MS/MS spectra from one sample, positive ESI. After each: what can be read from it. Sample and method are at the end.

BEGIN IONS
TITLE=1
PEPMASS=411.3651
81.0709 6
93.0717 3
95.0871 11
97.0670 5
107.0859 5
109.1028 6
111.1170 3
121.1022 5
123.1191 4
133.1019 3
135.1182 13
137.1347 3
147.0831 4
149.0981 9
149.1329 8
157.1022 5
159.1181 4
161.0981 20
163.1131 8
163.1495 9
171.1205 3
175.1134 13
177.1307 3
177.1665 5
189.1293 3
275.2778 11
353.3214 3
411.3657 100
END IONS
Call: Ion formula C29H47O+; adduct and structure open. Likely class: Steroids and steroid derivatives. (p = 1.00). tR 10.6 min.
Fragment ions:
  m/z 81.0709 C6H9+
  m/z 107.0859 C8H11+
  m/z 111.1170 C8H15+
  m/z 121.1022 C9H13+
  m/z 133.1019 C10H13+
  m/z 135.1182 C10H15+
  m/z 149.1329 C11H17+
  m/z 157.1022 C12H13+
  m/z 159.1181 C12H15+
  m/z 163.1131 C11H15O+
  m/z 163.1495 C12H19+
  m/z 175.1134 C12H15O+
  m/z 353.3214 C26H41+
  m/z 411.3657 C29H47O+ (precursor)
Chance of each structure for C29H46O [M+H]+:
  Stigmasta-4,6-dien-3-one, CCC(CCC(C)C1CCC2C3C=CC4=CC(=O)CCC4(C)C3CCC12C)C(C)C 36%
  Stigmasta-3,5-dien-7-one, CCC(CCC(C)C1CCC2C3C(=O)C=C4C=CCCC4(C)C3CCC12C)C(C)C 6%
  other 58%

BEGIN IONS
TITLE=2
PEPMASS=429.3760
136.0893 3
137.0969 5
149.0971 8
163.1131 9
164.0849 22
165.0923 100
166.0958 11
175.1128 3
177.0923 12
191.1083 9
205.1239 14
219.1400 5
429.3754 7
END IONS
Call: C29H49O2+; most likely C29H48O2 as [M+H]+. No structure assigned. Likely class: Prenol lipids. (p = 0.74). tR 10.6 min.
Fragment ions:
  m/z 137.0969 C9H13O+
  m/z 149.0971 C10H13O+
  m/z 163.1131 C11H15O+
  m/z 165.0923 C10H13O2+
  m/z 177.0923 C11H13O2+
  m/z 191.1083 C12H15O2+
  m/z 205.1239 C13H17O2+
  m/z 219.1400 C14H19O2+
  m/z 429.3754 C29H49O2+ (precursor)
Chance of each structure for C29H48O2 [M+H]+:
  C=C(C)CCCC(C)CCCC(C)CCCC1(C)CCc2c(C)c(O)c(C)c(C)c2O1 30%
  C=C(C)C(CCC(C)CCCC(C)C)CCC1(C)CCc2c(C)c(O)c(C)c(C)c2O1 3%
  other 67%

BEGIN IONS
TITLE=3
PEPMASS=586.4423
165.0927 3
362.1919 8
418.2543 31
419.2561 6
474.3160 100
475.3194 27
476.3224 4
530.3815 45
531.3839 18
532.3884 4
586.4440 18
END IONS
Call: C36H61NO3P+; most likely C36H60NO3P as [M+H]+. No structure assigned. Likely class: Benzene and substituted derivatives. (p = 0.82). tR 10.8 min.
Fragment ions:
  m/z 418.2543 C24H37NO3P+
  m/z 474.3160 C28H45NO3P+
  m/z 586.4440 C36H61NO3P+ (precursor)
Chance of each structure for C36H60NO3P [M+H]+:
  CCCCN(CCCC)P(=O)(Oc1ccc(C(C)(C)C)cc1C(C)(C)C)Oc1ccc(C(C)(C)C)cc1C(C)(C)C (in silico) 11%
  CC(C)(C)c1cc(C(C)(C)C)c(OP(N)(=O)Oc2c(C(C)(C)C)cc(C(C)(C)C)cc2C(C)(C)C)c(C(C)(C)C)c1 (in silico) 3%
  other 86%

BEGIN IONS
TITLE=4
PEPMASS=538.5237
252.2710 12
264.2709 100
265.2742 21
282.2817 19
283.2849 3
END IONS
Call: Probably Cer 34:1;O2, C34H67NO3, as [M+H]+. (p = 0.79). tR 10.9 min.
Fragment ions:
  m/z 252.2710 C17H34N+
  m/z 264.2709 C18H34N+
  m/z 282.2817 C18H36NO+

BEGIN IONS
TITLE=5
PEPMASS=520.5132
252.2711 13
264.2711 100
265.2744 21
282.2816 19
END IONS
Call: Probably Cer 34:1;O2, C34H67NO3, as [M+H-H2O]+. (p = 0.76). tR 10.9 min.
Fragment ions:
  m/z 264.2711 C18H34N+
  m/z 282.2816 C18H36NO+

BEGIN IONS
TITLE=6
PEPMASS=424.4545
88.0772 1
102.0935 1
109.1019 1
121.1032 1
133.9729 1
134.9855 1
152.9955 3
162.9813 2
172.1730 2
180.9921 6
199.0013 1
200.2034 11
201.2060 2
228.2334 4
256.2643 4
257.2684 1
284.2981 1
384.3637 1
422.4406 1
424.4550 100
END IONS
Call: Best ion formula, uncertain: C28H58NO+. This scan alone may not settle the call. tR 10.9 min.

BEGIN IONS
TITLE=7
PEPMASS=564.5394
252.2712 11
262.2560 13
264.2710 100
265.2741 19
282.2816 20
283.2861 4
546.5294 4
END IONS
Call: C36H70NO3+; most likely C36H69NO3 as [M+H]+. No structure assigned. Likely class: Sphingolipids. (p = 0.98). tR 10.9 min.
Fragment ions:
  m/z 264.2710 C18H34N+
  m/z 282.2816 C18H36NO+

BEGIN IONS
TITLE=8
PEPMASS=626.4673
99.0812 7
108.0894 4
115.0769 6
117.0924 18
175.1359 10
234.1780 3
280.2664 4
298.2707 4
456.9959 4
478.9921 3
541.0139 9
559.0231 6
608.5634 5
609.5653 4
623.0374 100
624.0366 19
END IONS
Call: Low-mass fragments fit 117.0924 C6H13O2+, 99.0812 C6H11O+. tR 11.0 min.

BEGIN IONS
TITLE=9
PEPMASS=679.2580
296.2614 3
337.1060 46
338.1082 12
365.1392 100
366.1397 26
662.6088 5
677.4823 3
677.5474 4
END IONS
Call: Candidate ion formulas, none certain: C31H44NaO15+ (71% of fragment height). If right, neutral C31H44O15, [M+Na]+. tR 11.1 min.

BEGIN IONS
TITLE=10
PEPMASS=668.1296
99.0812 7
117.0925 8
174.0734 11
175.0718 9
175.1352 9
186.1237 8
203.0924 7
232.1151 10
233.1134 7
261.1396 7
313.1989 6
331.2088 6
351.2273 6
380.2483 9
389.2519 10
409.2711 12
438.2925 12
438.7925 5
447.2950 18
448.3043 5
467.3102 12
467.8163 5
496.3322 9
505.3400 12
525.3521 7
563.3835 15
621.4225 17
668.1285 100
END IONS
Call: Low-mass fragments fit 99.0812 C6H11O+. tR 11.3 min.

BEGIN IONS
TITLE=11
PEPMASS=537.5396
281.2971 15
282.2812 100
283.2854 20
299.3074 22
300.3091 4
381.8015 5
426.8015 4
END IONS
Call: Tentatively N-[2-(hexadecanoylamino)ethyl]hexadecanamide, CCCCCCCCCCCCCCCC(=O)NCCNC(=O)CCCCCCCCCCCCCCC or a related isomer (C34H68N2O2, [M+H]+). Likely class: Fatty Acyls. (p = 0.66). tR 11.3 min.
Fragment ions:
  m/z 281.2971 C18H37N2+
  m/z 282.2812 C18H36NO+
  m/z 299.3074 C18H39N2O+
Chance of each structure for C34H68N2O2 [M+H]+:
  N-[2-(hexadecanoylamino)ethyl]hexadecanamide, CCCCCCCCCCCCCCCC(=O)NCCNC(=O)CCCCCCCCCCCCCCC 66%
  other 34%

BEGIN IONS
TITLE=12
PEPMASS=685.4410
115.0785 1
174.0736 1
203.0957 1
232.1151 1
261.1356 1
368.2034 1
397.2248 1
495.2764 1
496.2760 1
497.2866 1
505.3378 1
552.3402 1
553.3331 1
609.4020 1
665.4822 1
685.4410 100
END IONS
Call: Best ion formula, uncertain: C42H63NaO4P+. This ion alone may not settle the call. tR 11.4 min.

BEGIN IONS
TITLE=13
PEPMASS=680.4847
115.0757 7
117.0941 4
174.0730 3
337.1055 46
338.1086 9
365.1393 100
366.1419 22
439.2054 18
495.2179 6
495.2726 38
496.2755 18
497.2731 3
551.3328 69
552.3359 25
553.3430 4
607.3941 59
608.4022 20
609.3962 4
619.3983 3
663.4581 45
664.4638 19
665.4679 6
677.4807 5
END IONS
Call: Best ion formula, uncertain: C42H67NO4P+. This scan alone may not settle the call. (p = 0.81). tR 11.4 min.
Fragment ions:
  m/z 439.2054 C26H32O4P+
  m/z 551.3328 C34H48O4P+
  m/z 607.3941 C38H56O4P+
  m/z 608.4022 C38H57O4P+•
  m/z 663.4581 C42H64O4P+

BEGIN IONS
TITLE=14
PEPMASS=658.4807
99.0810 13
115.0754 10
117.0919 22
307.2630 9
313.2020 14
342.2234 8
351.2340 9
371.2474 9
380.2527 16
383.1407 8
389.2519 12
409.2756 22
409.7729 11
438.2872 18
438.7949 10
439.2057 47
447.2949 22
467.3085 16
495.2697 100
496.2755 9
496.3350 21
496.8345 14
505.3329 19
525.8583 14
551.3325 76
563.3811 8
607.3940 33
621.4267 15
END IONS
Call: Low-mass fragments fit 117.0919 C6H13O2+, 99.0810 C6H11O+. tR 11.4 min.

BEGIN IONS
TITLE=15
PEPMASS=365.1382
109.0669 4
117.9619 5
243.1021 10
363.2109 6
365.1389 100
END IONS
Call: Best ion formula, uncertain: C20H22NaO5+. This scan alone may not settle the call. tR 11.5 min.

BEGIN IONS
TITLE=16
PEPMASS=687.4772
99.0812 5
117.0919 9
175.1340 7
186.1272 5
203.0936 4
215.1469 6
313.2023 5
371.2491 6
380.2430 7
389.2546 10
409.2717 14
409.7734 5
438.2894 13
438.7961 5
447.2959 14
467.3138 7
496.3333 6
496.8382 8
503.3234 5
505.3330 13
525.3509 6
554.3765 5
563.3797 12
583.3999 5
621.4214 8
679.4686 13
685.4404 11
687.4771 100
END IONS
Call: Low-mass fragments fit 117.0919 C6H13O2+, 99.0812 C6H11O+. tR 11.5 min.

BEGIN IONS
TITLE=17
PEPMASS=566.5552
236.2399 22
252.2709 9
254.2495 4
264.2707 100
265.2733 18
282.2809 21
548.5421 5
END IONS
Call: Probably Cer 36:1;O2, C36H71NO3, as [M+H]+. (p = 0.71). tR 11.5 min.
Fragment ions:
  m/z 252.2709 C17H34N+
  m/z 254.2495 C16H32NO+
  m/z 264.2707 C18H34N+
  m/z 282.2809 C18H36NO+
  m/z 548.5421 C36H70NO2+

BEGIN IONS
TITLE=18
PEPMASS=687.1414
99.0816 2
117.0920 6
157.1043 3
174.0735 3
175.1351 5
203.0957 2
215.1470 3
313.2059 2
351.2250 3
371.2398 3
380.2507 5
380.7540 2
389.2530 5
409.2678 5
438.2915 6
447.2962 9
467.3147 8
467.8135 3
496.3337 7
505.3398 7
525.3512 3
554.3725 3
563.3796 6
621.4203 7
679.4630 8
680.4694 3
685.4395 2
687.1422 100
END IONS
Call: Low-mass fragments fit 117.0920 C6H13O2+, 99.0816 C6H11O+. tR 11.6 min.

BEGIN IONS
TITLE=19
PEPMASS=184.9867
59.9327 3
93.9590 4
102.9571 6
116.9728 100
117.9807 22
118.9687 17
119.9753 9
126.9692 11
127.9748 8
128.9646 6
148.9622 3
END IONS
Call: Likely inorganic or metal-containing ion. (p = 0.80). tR 11.7 min.

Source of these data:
Sample origin: Homo sapiens
Instrument: maXis
Preparation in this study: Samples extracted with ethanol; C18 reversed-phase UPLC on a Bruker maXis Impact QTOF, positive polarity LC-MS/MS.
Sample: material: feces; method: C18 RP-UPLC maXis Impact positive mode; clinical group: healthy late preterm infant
